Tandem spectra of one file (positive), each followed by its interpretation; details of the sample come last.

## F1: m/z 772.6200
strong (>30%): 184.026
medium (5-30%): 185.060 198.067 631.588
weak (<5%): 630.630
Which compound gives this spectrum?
Tentative composition C44H87NO7P+. A better scan would help confirm this. Retention 1308 s.

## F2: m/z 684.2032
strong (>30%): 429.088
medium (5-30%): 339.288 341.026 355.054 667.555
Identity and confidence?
Reads as siloxane background ion. A better scan would help confirm this. Estimated probability 0.93. Retention 1317 s.

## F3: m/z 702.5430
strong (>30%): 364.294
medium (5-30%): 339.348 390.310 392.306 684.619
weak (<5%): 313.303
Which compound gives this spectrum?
Tentative composition C39H77NO7P+. A better scan would help confirm this. Retention 1315 s.

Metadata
Instrument: LTQ Velos ETD
Method: LC-MS/MS lipidomics positive mode
Run type: pooled QC
Project: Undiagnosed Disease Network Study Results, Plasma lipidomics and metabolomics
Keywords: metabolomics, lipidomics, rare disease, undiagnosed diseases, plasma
